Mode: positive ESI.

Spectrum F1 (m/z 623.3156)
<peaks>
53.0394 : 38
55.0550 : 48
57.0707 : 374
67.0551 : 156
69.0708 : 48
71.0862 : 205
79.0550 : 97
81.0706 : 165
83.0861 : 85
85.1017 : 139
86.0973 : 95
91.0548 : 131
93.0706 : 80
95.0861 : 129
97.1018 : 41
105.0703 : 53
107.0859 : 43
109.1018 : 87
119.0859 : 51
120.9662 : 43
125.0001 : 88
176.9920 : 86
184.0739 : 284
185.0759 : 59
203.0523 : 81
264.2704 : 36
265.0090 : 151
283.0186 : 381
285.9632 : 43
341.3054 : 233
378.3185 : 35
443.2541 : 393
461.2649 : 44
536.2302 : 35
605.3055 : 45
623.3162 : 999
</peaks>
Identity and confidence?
Precursor loses C6H10O5 to 461.2649, C6H12O6 to 443.2541. Ranked ion formulas (unconfirmed): C31H47N2O11+, score 0.56. If right, neutral C31H46N2O11, [M+H]+. If C31H47N2O11+: main product ions: 461.2649 C25H37N2O6+, 443.2541 C25H35N2O5+, 378.3185 C27H40N+, 341.3054 C21H41O3+, 264.2704 C18H34N+, 203.0523 C3H11N2O8+, 119.0859 C9H11+, 109.1018 C8H13+, 107.0859 C8H11+, 105.0703 C8H9+, 97.1018 C7H13+, 95.0861 C7H11+, 93.0706 C7H9+, 91.0548 C7H7+, 86.0973 C5H12N+, 85.1017 C6H13+, 83.0861 C6H11+, 81.0706 C6H9+, 79.0550 C6H7+, 71.0862 C5H11+, 69.0708 C5H9+, 67.0551 C5H7+, 57.0707 C4H9+, 55.0550 C4H7+, 53.0394 C4H5+. tR 5.6 min.

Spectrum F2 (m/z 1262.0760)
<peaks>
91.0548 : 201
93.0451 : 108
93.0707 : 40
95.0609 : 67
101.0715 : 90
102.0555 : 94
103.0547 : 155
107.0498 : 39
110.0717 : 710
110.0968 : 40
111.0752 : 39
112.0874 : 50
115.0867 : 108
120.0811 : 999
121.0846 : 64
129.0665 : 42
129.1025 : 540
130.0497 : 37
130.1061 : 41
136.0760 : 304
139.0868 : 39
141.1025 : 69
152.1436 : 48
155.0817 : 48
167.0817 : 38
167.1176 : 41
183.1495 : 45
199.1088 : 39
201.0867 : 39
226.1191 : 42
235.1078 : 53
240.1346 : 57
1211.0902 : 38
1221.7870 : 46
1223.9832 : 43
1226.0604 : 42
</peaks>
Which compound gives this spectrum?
Fragments with one fitting formula: 120.0811 C8H10N+, 115.0867 C5H11N2O+, 112.0874 C5H10N3+, 110.0717 C5H8N3+, 103.0547 C8H7+, 102.0555 C4H8NO2+, 101.0715 C4H9N2O+, 95.0609 C5H7N2+, 93.0451 C5H5N2+, 91.0548 C7H7+. Commonly read as 120.0811 (phenylalanine immonium), 110.0717 (histidine immonium), 91.0548 (benzyl or tropylium), though other structures fit. tR 6.0 min.

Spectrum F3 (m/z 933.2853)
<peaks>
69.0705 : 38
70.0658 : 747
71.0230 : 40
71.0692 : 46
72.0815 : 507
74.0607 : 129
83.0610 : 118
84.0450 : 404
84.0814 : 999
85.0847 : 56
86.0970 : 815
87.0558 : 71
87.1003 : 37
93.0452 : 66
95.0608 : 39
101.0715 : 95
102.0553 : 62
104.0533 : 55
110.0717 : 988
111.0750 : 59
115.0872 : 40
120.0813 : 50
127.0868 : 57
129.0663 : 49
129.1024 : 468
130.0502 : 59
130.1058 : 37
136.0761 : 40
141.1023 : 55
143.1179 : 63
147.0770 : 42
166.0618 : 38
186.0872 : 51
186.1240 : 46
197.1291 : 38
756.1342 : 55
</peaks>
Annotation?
Fragments with one fitting formula: 130.0502 C5H8NO3+, 110.0717 C5H8N3+, 102.0553 C4H8NO2+, 101.0715 C4H9N2O+, 93.0452 C5H5N2+, 87.0558 C3H7N2O+, 86.0970 C5H12N+, 84.0814 C5H10N+, 84.0450 C4H6NO+, 83.0610 C4H7N2+, 74.0607 C3H8NO+, 72.0815 C4H10N+, 70.0658 C4H8N+. Commonly read as 110.0717 (histidine immonium), 86.0970 (leucine or isoleucine immonium), 84.0814 (lysine or pipecolate immonium), though other structures fit. tR 6.2 min.

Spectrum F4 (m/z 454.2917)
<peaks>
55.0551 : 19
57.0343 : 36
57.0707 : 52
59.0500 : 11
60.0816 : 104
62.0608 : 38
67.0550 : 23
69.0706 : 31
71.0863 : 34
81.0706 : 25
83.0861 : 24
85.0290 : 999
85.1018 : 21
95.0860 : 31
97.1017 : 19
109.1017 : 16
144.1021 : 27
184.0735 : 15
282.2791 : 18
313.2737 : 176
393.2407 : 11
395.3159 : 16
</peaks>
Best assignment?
Probably LPE 16:0, C21H44NO7P, as [M+H]+. Confidence 0.89. tR 3.1 min.
Fragment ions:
  57.0707 = C4H9+
  60.0816 = C3H10N+
  85.0290 = C4H5O2+
  313.2737 = C19H37O3+

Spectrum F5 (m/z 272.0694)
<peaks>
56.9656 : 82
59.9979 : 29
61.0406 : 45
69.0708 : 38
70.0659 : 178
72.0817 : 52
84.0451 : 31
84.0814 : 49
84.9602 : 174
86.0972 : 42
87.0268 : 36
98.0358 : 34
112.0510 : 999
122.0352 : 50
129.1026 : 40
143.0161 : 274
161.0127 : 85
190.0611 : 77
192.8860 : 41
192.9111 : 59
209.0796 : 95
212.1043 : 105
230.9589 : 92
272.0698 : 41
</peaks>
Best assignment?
Ranked ion formulas (unconfirmed): C10H14N3O4S+, score 0.56. If right, neutral C10H13N3O4S, [M+H]+. If C10H14N3O4S+: assigned ions: 212.1043 C9H14N3O3+, 190.0611 C9H8N3O2+, 143.0161 C6H7O2S+, 122.0352 C5H4N3O+, 112.0510 C4H6N3O+, 84.0814 C5H10N+, 72.0817 C4H10N+, 70.0659 C4H8N+. tR 0.7 min.

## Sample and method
Sample origin: Mus musculus
Acquired on: Q Exactive Plus
Latitude and longitude as deposited: 35.19 N, 97.44 W
Method: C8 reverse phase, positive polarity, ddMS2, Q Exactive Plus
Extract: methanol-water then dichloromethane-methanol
Material: lung tissue
Treatment: influenza A virus infection
Health: influenza
Study: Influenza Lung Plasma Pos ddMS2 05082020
